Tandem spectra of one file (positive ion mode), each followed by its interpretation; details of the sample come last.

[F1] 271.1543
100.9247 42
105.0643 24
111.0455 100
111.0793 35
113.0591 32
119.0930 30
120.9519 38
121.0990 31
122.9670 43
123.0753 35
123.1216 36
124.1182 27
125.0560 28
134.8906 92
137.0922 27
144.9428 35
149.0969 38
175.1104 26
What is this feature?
Best ion formula, uncertain: C14H23O5+. The call may need more than this one scan. Some main peaks are unassigned, so the spectrum may be mixed. tR 12.4 min.

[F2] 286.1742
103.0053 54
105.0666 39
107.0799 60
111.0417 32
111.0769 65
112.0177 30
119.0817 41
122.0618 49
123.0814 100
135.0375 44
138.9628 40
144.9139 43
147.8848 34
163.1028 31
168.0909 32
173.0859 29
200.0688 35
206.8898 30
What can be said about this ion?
Small ions: 119.0817 C4H11N2O2+. tR 12.4 min.

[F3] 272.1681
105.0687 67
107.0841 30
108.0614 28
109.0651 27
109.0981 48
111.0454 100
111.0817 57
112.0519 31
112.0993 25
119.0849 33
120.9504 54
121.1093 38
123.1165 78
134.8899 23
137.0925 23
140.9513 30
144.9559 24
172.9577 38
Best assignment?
Small ions: 123.1165 C9H15+, 109.0651 C7H9O+. tR 12.2 min.

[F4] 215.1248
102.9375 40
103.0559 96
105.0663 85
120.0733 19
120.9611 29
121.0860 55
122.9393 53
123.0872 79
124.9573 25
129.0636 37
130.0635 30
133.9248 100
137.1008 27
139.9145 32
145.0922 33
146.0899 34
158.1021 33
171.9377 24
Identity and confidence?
Small ions: 121.0860 C5H13O3+. tR 12.4 min.

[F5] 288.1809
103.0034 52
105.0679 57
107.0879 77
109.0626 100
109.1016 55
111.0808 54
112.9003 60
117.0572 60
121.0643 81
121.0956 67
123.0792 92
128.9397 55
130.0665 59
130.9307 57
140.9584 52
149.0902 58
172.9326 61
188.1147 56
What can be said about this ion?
Small ions: 111.0808 C7H11O+, 109.1016 C8H13+. tR 11.9 min.

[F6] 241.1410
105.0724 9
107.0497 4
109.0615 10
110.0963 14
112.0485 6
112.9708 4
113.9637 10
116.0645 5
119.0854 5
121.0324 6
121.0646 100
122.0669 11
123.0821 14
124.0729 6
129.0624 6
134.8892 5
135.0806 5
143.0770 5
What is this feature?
Small ions: 110.0963 C7H12N+. tR 12.3 min.

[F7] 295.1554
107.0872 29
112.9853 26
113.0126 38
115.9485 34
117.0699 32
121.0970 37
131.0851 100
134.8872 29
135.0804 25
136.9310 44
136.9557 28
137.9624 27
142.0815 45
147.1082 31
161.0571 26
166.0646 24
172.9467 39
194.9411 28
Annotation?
Small ions: 135.0804 C9H11O+, 131.0851 C10H11+, 117.0699 C9H9+. tR 12.1 min.

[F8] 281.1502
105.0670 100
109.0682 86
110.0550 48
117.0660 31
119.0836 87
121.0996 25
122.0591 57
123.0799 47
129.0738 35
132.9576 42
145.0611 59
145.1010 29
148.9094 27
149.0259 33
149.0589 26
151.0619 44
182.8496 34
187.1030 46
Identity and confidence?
Small ions: 145.1010 C11H13+, 145.0611 C5H9N2O3+, 117.0660 C4H9N2O2+. tR 12.2 min.

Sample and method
Listed for the study as a whole: rat, mouse
Instrument: 6530 QTOF/MS
Preparation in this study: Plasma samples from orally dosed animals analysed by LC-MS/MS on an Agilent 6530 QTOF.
Sample: time: 4 h; material: plasma
Title: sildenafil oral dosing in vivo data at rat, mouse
Tags: sildenafil, in vivo, oral dosing, rat, mouse
